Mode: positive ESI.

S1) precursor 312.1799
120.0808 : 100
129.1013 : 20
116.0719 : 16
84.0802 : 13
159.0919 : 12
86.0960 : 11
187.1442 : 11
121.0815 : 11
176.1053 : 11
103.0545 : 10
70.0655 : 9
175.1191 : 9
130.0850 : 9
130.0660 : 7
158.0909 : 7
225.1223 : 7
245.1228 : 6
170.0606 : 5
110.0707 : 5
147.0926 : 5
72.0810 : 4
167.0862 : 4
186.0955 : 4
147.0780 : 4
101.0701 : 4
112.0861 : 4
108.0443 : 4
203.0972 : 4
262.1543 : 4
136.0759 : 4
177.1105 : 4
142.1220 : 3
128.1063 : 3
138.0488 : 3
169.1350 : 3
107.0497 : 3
Best ion formula, uncertain: C16H26NO5+. This spectrum alone may not be enough to confirm it. Eluted at 170 s.
Peaks:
  170.0606 C11H8NO+
  167.0862 C13H11+
  130.0660 C9H8N+
  120.0808 C8H10N+
  103.0545 C8H7+
  86.0960 C5H12N+
  84.0802 C5H10N+
  72.0810 C4H10N+
  70.0655 C4H8N+

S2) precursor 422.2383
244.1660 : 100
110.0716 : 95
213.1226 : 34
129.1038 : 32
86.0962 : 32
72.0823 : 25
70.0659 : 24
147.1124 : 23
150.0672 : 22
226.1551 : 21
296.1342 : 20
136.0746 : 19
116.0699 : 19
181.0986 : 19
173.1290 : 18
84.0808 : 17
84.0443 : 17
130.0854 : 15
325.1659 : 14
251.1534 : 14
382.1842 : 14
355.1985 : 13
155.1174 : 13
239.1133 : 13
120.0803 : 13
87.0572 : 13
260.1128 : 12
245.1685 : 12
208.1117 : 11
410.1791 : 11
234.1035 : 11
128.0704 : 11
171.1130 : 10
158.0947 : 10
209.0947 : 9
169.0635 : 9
Small ions: 173.1290 C8H17N2O2+, 171.1130 C8H15N2O2+, 147.1124 C6H15N2O2+, 120.0803 C8H10N+, 110.0716 C5H8N3+, 86.0962 C5H12N+, 84.0808 C5H10N+, 84.0443 C4H6NO+. Commonly read as 110.0716 (histidine immonium), 86.0962 (leucine or isoleucine immonium), 84.0808 (lysine or pipecolate immonium), though other structures fit. No formula scored well. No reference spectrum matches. Eluted at 176 s.

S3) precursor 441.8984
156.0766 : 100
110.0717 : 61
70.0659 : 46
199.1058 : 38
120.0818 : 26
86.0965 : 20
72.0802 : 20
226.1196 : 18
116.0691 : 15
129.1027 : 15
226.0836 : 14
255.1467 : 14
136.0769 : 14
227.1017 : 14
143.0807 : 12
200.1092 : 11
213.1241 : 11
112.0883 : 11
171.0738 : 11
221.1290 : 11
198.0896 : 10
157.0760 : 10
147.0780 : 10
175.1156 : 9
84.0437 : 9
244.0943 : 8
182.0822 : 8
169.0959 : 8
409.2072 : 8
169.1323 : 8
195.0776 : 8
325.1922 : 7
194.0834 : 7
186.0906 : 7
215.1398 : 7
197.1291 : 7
Small ions: 157.0760 C10H9N2+, 156.0766 C6H10N3O2+, 129.1027 C6H13N2O+, 110.0717 C5H8N3+, 86.0965 C5H12N+. Commonly read as 110.0717 (histidine immonium), 86.0965 (leucine or isoleucine immonium), though other structures fit. No formula scored well. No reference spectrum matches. Eluted at 171 s.

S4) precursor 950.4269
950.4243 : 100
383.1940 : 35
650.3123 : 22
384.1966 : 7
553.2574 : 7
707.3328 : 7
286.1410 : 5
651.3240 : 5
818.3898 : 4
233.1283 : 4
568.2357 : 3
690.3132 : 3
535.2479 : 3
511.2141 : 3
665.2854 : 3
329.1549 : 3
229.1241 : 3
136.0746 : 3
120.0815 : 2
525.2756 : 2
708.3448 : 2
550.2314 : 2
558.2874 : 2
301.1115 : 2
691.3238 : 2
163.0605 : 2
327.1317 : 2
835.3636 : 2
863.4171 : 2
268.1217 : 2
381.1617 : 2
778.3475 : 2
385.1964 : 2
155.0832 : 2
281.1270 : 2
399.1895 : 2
Small ions: 163.0605 C6H11O5+, 120.0815 C8H10N+. No formula scored well. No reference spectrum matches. Eluted at 160 s.

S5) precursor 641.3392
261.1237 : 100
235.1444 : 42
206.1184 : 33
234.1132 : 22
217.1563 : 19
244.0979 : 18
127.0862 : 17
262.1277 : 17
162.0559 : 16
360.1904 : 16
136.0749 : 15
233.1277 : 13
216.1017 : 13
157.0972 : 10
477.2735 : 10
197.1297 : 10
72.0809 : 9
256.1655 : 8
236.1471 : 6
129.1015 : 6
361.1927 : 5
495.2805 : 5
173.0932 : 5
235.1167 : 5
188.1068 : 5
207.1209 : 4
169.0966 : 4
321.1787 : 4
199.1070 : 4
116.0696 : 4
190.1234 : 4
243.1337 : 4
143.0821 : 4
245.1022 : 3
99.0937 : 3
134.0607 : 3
Small ions: 157.0972 C7H13N2O2+, 72.0809 C4H10N+. No formula scored well. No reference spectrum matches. Eluted at 176 s.

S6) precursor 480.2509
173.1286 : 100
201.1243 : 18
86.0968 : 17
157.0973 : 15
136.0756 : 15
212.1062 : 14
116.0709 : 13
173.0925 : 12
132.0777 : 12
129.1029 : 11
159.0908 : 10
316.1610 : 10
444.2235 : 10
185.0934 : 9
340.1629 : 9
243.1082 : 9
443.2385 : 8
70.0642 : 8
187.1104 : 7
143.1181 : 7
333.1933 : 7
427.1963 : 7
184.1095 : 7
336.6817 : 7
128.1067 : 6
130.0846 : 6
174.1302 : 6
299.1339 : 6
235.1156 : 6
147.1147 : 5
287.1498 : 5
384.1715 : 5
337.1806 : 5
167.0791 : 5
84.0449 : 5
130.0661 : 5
Small ions: 173.1286 C8H17N2O2+, 173.0925 C7H13N2O3+, 157.0973 C7H13N2O2+, 143.1181 C7H15N2O+, 136.0756 C8H10NO+, 129.1029 C6H13N2O+, 116.0709 C5H10NO2+, 86.0968 C5H12N+. Commonly read as 86.0968 (leucine or isoleucine immonium), though other structures fit. No formula scored well. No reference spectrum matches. Eluted at 178 s.

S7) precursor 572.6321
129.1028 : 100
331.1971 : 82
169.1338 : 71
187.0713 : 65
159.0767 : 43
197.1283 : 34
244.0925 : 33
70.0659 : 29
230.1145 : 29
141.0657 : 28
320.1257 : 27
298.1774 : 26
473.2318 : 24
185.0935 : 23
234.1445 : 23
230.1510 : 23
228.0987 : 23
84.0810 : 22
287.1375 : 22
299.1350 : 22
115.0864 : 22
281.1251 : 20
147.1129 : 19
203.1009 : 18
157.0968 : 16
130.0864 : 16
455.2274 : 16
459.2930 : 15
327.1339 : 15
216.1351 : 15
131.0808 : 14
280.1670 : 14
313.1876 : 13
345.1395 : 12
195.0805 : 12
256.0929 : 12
Small ions: 169.1338 C9H17N2O+, 159.0767 C6H11N2O3+, 147.1129 C6H15N2O2+, 141.0657 C6H9N2O2+, 130.0864 C6H12NO2+, 129.1028 C6H13N2O+, 115.0864 C5H11N2O+, 84.0810 C5H10N+. Commonly read as 84.0810 (lysine or pipecolate immonium), though other structures fit. No formula scored well. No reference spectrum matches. Eluted at 161 s.

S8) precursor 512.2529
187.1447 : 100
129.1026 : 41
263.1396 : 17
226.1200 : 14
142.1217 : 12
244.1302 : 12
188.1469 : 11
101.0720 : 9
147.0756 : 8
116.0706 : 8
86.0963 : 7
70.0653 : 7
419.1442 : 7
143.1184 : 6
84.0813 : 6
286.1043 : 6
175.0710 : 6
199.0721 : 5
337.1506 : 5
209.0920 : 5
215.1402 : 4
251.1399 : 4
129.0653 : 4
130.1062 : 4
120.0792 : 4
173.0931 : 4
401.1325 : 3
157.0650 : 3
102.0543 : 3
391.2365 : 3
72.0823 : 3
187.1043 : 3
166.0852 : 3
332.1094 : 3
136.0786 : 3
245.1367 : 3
Small ions: 143.1184 C7H15N2O+, 129.1026 C6H13N2O+, 116.0706 C5H10NO2+, 86.0963 C5H12N+, 84.0813 C5H10N+, 70.0653 C4H8N+. No formula scored well. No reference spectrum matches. Eluted at 178 s.

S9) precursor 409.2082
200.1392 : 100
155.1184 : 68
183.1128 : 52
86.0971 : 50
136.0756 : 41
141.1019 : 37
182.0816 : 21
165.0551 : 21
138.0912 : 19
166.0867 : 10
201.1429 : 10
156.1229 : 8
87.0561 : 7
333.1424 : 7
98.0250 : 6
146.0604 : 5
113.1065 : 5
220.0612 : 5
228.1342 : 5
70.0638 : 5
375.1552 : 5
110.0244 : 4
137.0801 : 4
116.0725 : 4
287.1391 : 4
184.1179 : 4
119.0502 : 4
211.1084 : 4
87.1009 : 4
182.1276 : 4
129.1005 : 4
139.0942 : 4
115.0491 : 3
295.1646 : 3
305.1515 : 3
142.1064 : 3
[M+H]+ of C19H28N4O6; a weak lead is Asn-Leu-Tyr, CC(C)CC(NC(=O)C(N)CC(N)=O)C(=O)NC(Cc1ccc(O)cc1)C(=O)O or something close to it. Class: Polypeptides. Eluted at 166 s.
Peaks:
  287.1391 C16H19N2O3+
  228.1342 C10H18N3O3+
  220.0612 C11H10NO4+
  200.1392 C9H18N3O2+
  183.1128 C9H15N2O2+
  182.0816 C9H12NO3+
  166.0867 C9H12NO2+
  165.0551 C9H9O3+
  155.1184 C8H15N2O+
  146.0604 C9H8NO+
  141.1019 C7H13N2O+
  138.0912 C8H12NO+
  136.0756 C8H10NO+
  113.1065 C6H13N2+
  110.0244 C5H4NO2+
  87.0561 C3H7N2O+
  86.0971 C5H12N+
Chance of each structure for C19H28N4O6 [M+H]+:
  Asn-Leu-Tyr, CC(C)CC(NC(=O)C(N)CC(N)=O)C(=O)NC(Cc1ccc(O)cc1)C(=O)O 42%
  Asn-Ile-Tyr, CCC(C)C(NC(=O)C(N)CC(N)=O)C(=O)NC(Cc1ccc(O)cc1)C(=O)O 10%
  not listed 48%

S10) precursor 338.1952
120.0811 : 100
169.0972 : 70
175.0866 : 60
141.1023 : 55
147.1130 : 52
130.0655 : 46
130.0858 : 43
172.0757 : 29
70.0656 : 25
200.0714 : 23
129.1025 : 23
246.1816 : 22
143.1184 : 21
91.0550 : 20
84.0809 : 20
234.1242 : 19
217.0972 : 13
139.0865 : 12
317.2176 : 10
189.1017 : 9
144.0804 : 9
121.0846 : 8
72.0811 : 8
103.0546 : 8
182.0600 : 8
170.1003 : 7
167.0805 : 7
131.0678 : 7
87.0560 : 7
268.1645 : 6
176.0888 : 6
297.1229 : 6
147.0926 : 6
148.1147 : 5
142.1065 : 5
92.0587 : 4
Small ions: 147.1130 C6H15N2O2+, 144.0804 C10H10N+, 143.1184 C7H15N2O+, 141.1023 C7H13N2O+, 139.0865 C7H11N2O+, 130.0655 C9H8N+, 129.1025 C6H13N2O+, 120.0811 C8H10N+, 103.0546 C8H7+, 87.0560 C3H7N2O+, 84.0809 C5H10N+, 72.0811 C4H10N+, 70.0656 C4H8N+. Commonly read as 130.0655 (indole methylene), 120.0811 (phenylalanine immonium), 84.0809 (lysine or pipecolate immonium), though other structures fit. No formula scored well. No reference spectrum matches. Eluted at 171 s.

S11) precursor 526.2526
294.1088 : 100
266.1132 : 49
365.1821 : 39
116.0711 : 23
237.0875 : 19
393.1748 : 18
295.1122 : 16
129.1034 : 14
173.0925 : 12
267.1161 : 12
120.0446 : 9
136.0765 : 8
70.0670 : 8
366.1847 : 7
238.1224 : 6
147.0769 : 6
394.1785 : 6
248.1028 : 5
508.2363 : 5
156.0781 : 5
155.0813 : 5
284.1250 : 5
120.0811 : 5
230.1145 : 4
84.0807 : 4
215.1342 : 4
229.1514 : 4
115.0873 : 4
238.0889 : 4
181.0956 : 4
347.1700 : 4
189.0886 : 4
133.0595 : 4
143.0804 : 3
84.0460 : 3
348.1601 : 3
Small ions: 173.0925 C7H13N2O3+, 147.0769 C5H11N2O3+, 116.0711 C5H10NO2+. No formula scored well. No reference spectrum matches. Eluted at 166 s.

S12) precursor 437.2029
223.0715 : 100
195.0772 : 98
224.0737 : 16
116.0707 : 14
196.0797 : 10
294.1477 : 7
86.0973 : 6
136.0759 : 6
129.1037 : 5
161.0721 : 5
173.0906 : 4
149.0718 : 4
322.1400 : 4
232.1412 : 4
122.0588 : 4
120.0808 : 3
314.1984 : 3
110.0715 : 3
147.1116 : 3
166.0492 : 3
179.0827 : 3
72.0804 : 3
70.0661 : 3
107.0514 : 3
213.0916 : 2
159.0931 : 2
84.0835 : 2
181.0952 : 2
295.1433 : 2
Best ion formula, uncertain: C20H29N4O7+. Eluted at 166 s.
Peaks:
  223.0715 C10H11N2O4+
  195.0772 C9H11N2O3+
  161.0721 C9H9N2O+
  149.0718 C8H9N2O+
  136.0759 C8H10NO+
  116.0707 C5H10NO2+
  86.0973 C5H12N+

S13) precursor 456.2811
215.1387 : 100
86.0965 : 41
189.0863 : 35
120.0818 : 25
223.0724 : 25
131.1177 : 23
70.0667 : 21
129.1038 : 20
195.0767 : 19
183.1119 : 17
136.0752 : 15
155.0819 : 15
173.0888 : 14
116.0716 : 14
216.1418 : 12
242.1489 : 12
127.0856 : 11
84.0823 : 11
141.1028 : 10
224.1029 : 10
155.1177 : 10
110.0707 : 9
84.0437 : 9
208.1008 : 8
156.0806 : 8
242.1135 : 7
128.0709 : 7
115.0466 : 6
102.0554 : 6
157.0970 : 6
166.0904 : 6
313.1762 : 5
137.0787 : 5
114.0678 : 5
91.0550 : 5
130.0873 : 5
Best ion formula, uncertain: C21H38N5O6+. This spectrum alone may not be enough to confirm it. Eluted at 163 s.
Peaks:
  313.1762 C15H25N2O5+
  242.1135 C10H16N3O4+
  224.1029 C10H14N3O3+
  223.0724 C10H11N2O4+
  215.1387 C10H19N2O3+
  195.0767 C9H11N2O3+
  189.0863 C7H13N2O4+
  183.1119 C7H13N5O+•
  157.0970 C7H13N2O2+
  156.0806 C11H10N+
  155.1177 C8H15N2O+
  155.0819 C7H11N2O2+
  141.1028 C7H13N2O+
  136.0752 C8H10NO+
  131.1177 C6H15N2O+
  130.0873 C6H12NO2+
  128.0709 C6H10NO2+
  120.0818 C8H10N+
  116.0716 C5H10NO2+
  110.0707 C5H8N3+
  102.0554 C4H8NO2+
  91.0550 C7H7+
  86.0965 C5H12N+
  84.0437 C4H6NO+

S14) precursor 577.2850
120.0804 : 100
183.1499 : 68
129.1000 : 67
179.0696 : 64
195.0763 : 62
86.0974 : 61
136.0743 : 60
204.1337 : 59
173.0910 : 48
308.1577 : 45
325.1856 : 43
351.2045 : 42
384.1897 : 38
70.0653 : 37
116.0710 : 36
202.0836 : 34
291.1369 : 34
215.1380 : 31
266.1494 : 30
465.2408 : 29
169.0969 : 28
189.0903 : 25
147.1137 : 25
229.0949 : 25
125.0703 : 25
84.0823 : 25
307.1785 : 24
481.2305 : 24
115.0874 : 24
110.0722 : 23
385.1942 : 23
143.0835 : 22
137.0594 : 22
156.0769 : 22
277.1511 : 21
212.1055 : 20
Small ions: 156.0769 C6H10N3O2+, 120.0804 C8H10N+, 116.0710 C5H10NO2+, 70.0653 C4H8N+. Commonly read as 120.0804 (phenylalanine immonium), 70.0653 (proline immonium), though other structures fit. No formula scored well. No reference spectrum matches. Eluted at 180 s.

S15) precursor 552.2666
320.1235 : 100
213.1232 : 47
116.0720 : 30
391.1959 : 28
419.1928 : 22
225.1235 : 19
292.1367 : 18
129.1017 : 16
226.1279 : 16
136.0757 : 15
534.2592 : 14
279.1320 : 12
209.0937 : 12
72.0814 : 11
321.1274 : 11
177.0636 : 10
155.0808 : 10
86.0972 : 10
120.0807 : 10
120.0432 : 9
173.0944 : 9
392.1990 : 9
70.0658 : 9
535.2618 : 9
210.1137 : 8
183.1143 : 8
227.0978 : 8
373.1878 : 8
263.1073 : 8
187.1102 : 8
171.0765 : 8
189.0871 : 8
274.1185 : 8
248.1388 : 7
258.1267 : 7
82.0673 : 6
Small ions: 171.0765 C7H11N2O3+, 136.0757 C8H10NO+, 120.0807 C8H10N+, 86.0972 C5H12N+, 72.0814 C4H10N+, 70.0658 C4H8N+. Commonly read as 136.0757 (tyrosine immonium), though other structures fit. No formula scored well. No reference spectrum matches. Eluted at 181 s.

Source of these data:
Sample origin: Acinonyx jubatus
MS platform: maXis
Preparation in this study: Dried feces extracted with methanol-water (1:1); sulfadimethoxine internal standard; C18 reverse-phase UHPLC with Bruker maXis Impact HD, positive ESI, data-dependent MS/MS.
Material: feces
Time: DAY 74
Health: healthy
Method: C18 positive ESI maXis
Project: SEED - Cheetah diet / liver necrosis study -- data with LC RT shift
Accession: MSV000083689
